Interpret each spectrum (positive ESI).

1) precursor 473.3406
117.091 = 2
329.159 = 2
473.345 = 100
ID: C24H50NaO7+; most likely C24H50O7 as [M+Na]+. No structure assigned. This ion alone may not settle the call. Retention time: 778 s.
Assigned peaks: 117.091 = C6H13O2+; 473.345 = C24H50NaO7+ (precursor)

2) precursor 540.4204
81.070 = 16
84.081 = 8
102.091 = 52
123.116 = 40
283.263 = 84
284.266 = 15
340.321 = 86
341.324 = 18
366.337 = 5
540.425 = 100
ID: C31H58NO6+; most likely C31H57NO6 as [M+H]+. No structure assigned. Retention time: 833 s.
Candidates for C31H57NO6 [M+H]+, with the chance of each: CCCCCCCCCCCCCCCC(=O)OCCN1C(C)(C)CC(OC(=O)CCC(=O)O)CC1(C)C (in silico), p=18%; something else, p=82%
Assigned peaks: 81.070 = C6H9+; 84.081 = C5H10N+; 102.091 = C5H12NO+; 123.116 = C9H15+; 283.263 = C18H35O2+; 340.321 = C21H42NO2+; 366.337 = C23H44NO2+; 540.425 = C31H58NO6+ (precursor)

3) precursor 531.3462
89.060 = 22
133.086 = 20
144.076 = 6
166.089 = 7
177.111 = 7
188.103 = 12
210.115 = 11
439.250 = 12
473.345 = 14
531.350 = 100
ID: [M+Na]+ of C26H52O9; a weak lead is CCCCCCCCCCCCOCCOCCOCCOCCOCCOCCOCC(=O)O or something close to it. Likely class: Carboxylic acids and derivatives. A better scan would help confirm this. Retention time: 795 s.
Candidates for C26H52O9 [M+Na]+, with the chance of each: CCCCCCCCCCCCOCCOCCOCCOCCOCCOCCOCC(=O)O, p=62%; something else, p=38%
Assigned peaks: 89.060 = C4H9O2+; 133.086 = C6H13O3+; 177.111 = C8H17O4+; 531.350 = C26H52NaO9+ (precursor)

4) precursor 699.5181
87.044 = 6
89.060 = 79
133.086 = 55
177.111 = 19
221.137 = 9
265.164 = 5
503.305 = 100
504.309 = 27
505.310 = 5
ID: C36H75O12+; most likely C36H74O12 as [M+H]+. No structure assigned. Likely class: Organooxygen compounds. Retention time: 858 s.
Candidates for C36H74O12 [M+H]+, with the chance of each: CCCCCCCCCCCCCCOCCOCCOCCOCCOCCOCCOCCOCCOCCOCCOCCO, p=33%; something else, p=67%
Assigned peaks: 87.044 = C4H7O2+; 89.060 = C4H9O2+; 133.086 = C6H13O3+; 177.111 = C8H17O4+; 221.137 = C10H21O5+; 265.164 = C12H25O6+; 503.305 = C22H47O12+

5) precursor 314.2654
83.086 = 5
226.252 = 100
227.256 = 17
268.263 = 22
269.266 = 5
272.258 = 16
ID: [M+H]+ of C18H35NO3; a weak lead is 2-acetamidohexadecanoic acid, CCCCCCCCCCCCCCC(NC(C)=O)C(=O)O or something close to it. Likely class: Carboxylic acids and derivatives. Retention time: 799 s.
Candidates for C18H35NO3 [M+H]+, with the chance of each: 2-acetamidohexadecanoic acid, CCCCCCCCCCCCCCC(NC(C)=O)C(=O)O, p=68%; 2-acetamido-4-hexyldecanoic acid, CCCCCCC(CCCCCC)CC(NC(C)=O)C(=O)O, p=4%; something else, p=28%
Assigned peaks: 83.086 = C6H11+; 226.252 = C15H32N+ (C3H4O3 lost); 268.263 = C17H34NO+ (CH2O2 lost); 272.258 = C16H34NO2+ (C2H2O lost)

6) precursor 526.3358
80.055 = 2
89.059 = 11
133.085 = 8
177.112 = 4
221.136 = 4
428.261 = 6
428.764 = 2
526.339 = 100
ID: Low-mass fragments fit 89.059 C4H9O2+. Candidate ion formulas, none certain: C28H48NO8+ (81% of fragment height). Retention time: 838 s.

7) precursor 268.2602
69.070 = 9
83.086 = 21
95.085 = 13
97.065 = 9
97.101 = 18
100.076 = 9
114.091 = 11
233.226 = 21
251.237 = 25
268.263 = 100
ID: Unassigned. Retention time: 846 s.

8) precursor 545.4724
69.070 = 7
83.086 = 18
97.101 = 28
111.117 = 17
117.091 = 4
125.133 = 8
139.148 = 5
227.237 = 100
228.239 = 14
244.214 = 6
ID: Ion formula probably C32H65O6+. This ion alone may not settle the call. Retention time: 834 s.
Assigned peaks: 69.070 = C5H9+; 83.086 = C6H11+; 97.101 = C7H13+; 111.117 = C8H15+; 117.091 = C6H13O2+; 125.133 = C9H17+; 139.148 = C10H19+; 227.237 = C15H31O+

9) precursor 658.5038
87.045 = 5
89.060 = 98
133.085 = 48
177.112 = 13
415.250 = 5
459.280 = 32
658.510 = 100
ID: C33H72NO11+; most likely C33H68O11 as [M+NH4]+. No structure assigned. Likely class: Organooxygen compounds. Retention time: 817 s.
Candidates for C33H68O11 [M+NH4]+, with the chance of each: C13-Alcohol-10-ethoxylate, CCCCCCCCCCCCCOCCOCCOCCOCCOCCOCCOCCOCCOCCOCCO, p=23%; CCCCCCCCCCCC(C)OCCOCCOCCOCCOCCOCCOCCOCCOCCOCCO, p=20%; CC(C)CCCCCCCCCCOCCOCCOCCOCCOCCOCCOCCOCCOCCOCCO, p=5%; something else, p=52%
Assigned peaks: 87.045 = C4H7O2+; 89.060 = C4H9O2+; 133.085 = C6H13O3+; 177.112 = C8H17O4+; 415.250 = C18H39O10+; 459.280 = C20H43O11+; 658.510 = C33H72NO11+ (precursor)

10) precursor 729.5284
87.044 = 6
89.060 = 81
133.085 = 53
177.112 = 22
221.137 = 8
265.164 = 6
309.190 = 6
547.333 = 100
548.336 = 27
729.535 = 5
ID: C37H77O13+; most likely C37H76O13 as [M+H]+. No structure assigned. Likely class: Organooxygen compounds. Retention time: 811 s.
Candidates for C37H76O13 [M+H]+, with the chance of each: CCCCCCCCCCCC(C)OCCOCCOCCOCCOCCOCCOCCOCCOCCOCCOCCOCCO (in silico), p=12%; CCCCCCCCCCCCCOCCOCCOCCOCCOCCOCCOCCOCCOCCOCCOCCOCCO, p=8%; CCCCCCCC(CCCCC)OCCOCCOCCOCCOCCOCCOCCOCCOCCOCCOCCOCCO, p=4%; CCCCCCC(CCCCC)COCCOCCOCCOCCOCCOCCOCCOCCOCCOCCOCCOCCO, p=3%; something else, p=73%
Assigned peaks: 87.044 = C4H7O2+; 89.060 = C4H9O2+; 133.085 = C6H13O3+; 177.112 = C8H17O4+; 221.137 = C10H21O5+; 265.164 = C12H25O6+; 309.190 = C14H29O7+; 547.333 = C24H51O13+; 729.535 = C37H77O13+ (precursor)

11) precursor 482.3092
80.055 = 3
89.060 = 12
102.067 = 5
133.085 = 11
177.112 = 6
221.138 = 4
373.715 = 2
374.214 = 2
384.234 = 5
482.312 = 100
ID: Low-mass fragments fit 89.060 C4H9O2+. Retention time: 843 s.

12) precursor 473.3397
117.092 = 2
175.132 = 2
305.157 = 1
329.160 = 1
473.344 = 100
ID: C24H50NaO7+; most likely C24H50O7 as [M+Na]+. No structure assigned. This ion alone may not settle the call. Retention time: 777 s.
Assigned peaks: 117.092 = C6H13O2+; 175.132 = C9H19O3+; 305.157 = C12H26NaO7+; 473.344 = C24H50NaO7+ (precursor)

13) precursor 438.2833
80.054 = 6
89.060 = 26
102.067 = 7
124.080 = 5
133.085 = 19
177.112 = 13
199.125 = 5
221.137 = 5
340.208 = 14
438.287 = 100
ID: Low-mass fragments fit 89.060 C4H9O2+. Retention time: 848 s.

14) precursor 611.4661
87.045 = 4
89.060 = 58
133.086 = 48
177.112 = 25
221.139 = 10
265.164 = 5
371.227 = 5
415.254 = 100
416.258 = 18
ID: Ion formula probably C32H67O10+. Retention time: 867 s.
Candidates for C32H66O10 [M+H]+, with the chance of each: CCCCCCCCCCCCCCOCCOCCOCCOCCOCCOCCOCCOCCOCCO, p=35%; something else, p=65%
Assigned peaks: 87.045 = C4H7O2+; 89.060 = C4H9O2+; 133.086 = C6H13O3+; 177.112 = C8H17O4+; 221.139 = C10H21O5+; 265.164 = C12H25O6+; 371.227 = C16H35O9+; 415.254 = C18H39O10+

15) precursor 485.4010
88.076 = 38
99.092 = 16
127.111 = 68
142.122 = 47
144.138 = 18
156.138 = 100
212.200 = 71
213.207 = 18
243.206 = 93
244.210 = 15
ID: Ion formula probably C26H53N4O4+. Retention time: 865 s.
Assigned peaks: 88.076 = C4H10NO+; 99.092 = C5H11N2+; 127.111 = C8H15O+; 142.122 = C8H16NO+; 144.138 = C8H18NO+; 156.138 = C9H18NO+; 212.200 = C13H26NO+; 243.206 = C13H27N2O2+

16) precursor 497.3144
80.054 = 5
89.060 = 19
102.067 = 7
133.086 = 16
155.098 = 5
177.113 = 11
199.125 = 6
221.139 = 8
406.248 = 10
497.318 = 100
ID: Neutral losses: C3H9NO2 to 406.248. Low-mass fragments fit 89.060 C4H9O2+. Retention time: 798 s.

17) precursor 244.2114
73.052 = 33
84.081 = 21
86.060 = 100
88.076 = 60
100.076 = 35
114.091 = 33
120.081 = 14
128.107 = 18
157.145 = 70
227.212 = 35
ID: Low-mass fragments fit 84.081 C5H10N+. Retention time: 850 s.

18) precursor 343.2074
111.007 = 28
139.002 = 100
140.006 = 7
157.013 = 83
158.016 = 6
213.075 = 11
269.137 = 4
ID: Tentatively tributyl (Z)-prop-1-ene-1,2,3-tricarboxylate, CCCCOC(=O)C=C(CC(=O)OCCCC)C(=O)OCCCC (C18H30O6, [M+H]+). Retention time: 862 s.
Candidates for C18H30O6 [M+H]+, with the chance of each: tributyl (Z)-prop-1-ene-1,2,3-tricarboxylate, CCCCOC(=O)C=C(CC(=O)OCCCC)C(=O)OCCCC, p=54%; something else, p=46%
Assigned peaks: 111.007 = C5H3O3+; 157.013 = C6H5O5+; 213.075 = C10H13O5+; 269.137 = C14H21O5+ (C4H10O lost)

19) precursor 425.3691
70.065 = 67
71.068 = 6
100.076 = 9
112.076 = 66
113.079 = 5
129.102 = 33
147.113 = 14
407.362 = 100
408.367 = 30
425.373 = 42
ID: C25H49N2O3+; most likely C25H48N2O3 as [M+H]+. No structure assigned. A better scan would help confirm this. Retention time: 840 s.
Assigned peaks: 70.065 = C4H8N+; 100.076 = C5H10NO+; 112.076 = C6H10NO+; 129.102 = C6H13N2O+; 147.113 = C6H15N2O2+; 407.362 = C25H47N2O2+ (H2O lost); 425.373 = C25H49N2O3+ (precursor)

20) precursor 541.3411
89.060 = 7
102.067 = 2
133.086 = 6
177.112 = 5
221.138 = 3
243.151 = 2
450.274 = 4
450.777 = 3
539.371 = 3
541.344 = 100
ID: Low-mass fragments fit 89.060 C4H9O2+. Candidate ion formulas, none certain: C26H55O7P2+ (85% of fragment height). Retention time: 795 s.

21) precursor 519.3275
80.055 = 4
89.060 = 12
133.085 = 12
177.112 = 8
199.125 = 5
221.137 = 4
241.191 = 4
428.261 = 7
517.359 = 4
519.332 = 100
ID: Low-mass fragments fit 89.060 C4H9O2+. Candidate ion formulas, none certain: C25H47N2O9+ (68% of fragment height). Retention time: 796 s.

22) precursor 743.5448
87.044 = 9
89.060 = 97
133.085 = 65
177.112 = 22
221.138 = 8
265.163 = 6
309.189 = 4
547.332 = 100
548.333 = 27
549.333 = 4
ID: C38H79O13+; most likely C38H78O13 as [M+H]+. No structure assigned. Likely class: Organooxygen compounds. Retention time: 856 s.
Assigned peaks: 87.044 = C4H7O2+; 89.060 = C4H9O2+; 133.085 = C6H13O3+; 177.112 = C8H17O4+; 221.138 = C10H21O5+; 265.163 = C12H25O6+; 309.189 = C14H29O7+; 547.332 = C24H51O13+

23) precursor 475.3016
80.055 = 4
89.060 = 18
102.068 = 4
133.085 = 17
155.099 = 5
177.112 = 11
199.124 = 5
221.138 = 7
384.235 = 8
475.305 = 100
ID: Low-mass fragments fit 89.060 C4H9O2+. Retention time: 800 s.

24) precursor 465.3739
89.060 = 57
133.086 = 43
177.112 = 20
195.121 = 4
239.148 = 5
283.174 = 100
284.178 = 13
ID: C25H53O7+; most likely C25H52O7 as [M+H]+. No structure assigned. A better scan would help confirm this. Retention time: 825 s.
Candidates for C25H52O7 [M+H]+, with the chance of each: CCCCCCCCCCCCCOCCOCCOCCOCCOCCOCCO, p=31%; CC(C)CCCCCCCCCCOCCOCCOCCOCCOCCOCCO, p=12%; something else, p=57%
Assigned peaks: 195.121 = C8H19O5+; 239.148 = C10H23O6+; 283.174 = C12H27O7+

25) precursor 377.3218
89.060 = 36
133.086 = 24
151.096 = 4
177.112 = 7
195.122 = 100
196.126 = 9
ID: [M+H]+ of C21H44O5; a weak lead is 2-[2-[2-(2-tridecoxyethoxy)ethoxy]ethoxy]ethanol, CCCCCCCCCCCCCOCCOCCOCCOCCO or something close to it. Likely class: Organooxygen compounds. Retention time: 831 s.
Candidates for C21H44O5 [M+H]+, with the chance of each: 2-[2-[2-(2-tridecoxyethoxy)ethoxy]ethoxy]ethanol, CCCCCCCCCCCCCOCCOCCOCCOCCO, p=56%; something else, p=44%
Assigned peaks: 151.096 = C6H15O4+; 195.122 = C8H19O5+

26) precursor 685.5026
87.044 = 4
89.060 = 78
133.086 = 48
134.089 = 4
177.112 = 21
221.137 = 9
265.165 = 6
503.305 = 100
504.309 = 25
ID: Ion formula probably C35H73O12+. A better scan would help confirm this. Retention time: 812 s.
Candidates for C35H72O12 [M+H]+, with the chance of each: CCCCCCCCCCCCCOCCOCCOCCOCCOCCOCCOCCOCCOCCOCCOCCO, p=8%; CCCCCCCCCCCC(C)OCCOCCOCCOCCOCCOCCOCCOCCOCCOCCOCCO (in silico), p=5%; something else, p=87%
Assigned peaks: 87.044 = C4H7O2+; 89.060 = C4H9O2+; 133.086 = C6H13O3+; 177.112 = C8H17O4+; 221.137 = C10H21O5+; 265.165 = C12H25O6+; 503.305 = C22H47O12+

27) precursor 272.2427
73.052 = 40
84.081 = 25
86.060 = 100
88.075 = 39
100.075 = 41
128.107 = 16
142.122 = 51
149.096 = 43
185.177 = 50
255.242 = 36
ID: Low-mass fragments fit 84.081 C5H10N+. Retention time: 807 s.

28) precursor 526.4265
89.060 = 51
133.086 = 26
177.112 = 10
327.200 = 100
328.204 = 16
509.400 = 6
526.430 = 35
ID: C27H60NO8+; most likely C27H56O8 as [M+NH4]+. No structure assigned. Likely class: Organooxygen compounds. Retention time: 823 s.
Assigned peaks: 327.200 = C14H31O8+; 526.430 = C27H60NO8+ (precursor)

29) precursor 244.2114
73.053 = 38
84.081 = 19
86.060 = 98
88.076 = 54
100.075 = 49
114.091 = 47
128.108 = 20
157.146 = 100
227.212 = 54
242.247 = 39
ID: Low-mass fragments fit 84.081 C5H10N+. Retention time: 811 s.

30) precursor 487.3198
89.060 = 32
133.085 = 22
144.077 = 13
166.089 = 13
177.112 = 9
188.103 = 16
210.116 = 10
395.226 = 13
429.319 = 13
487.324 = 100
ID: [M+Na]+ of C24H48O8; a weak lead is 3,6,9,12,15,18-Hexaoxatriacontanoic acid, CCCCCCCCCCCCOCCOCCOCCOCCOCCOCC(=O)O or something close to it. A better scan would help confirm this. Retention time: 798 s.
Candidates for C24H48O8 [M+Na]+, with the chance of each: 3,6,9,12,15,18-Hexaoxatriacontanoic acid, CCCCCCCCCCCCOCCOCCOCCOCCOCCOCC(=O)O, p=67%; something else, p=33%
Assigned peaks: 89.060 = C4H9O2+; 133.085 = C6H13O3+; 177.112 = C8H17O4+; 487.324 = C24H48NaO8+ (precursor)

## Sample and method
Species: Burkholderia
Instrument: impact
Extract: ethyl acetate
Time: 48 h
Medium: LB
Strain: Burkholderia cenocepacia K56-2
Dataset: Burkholderia trimethoprim LB
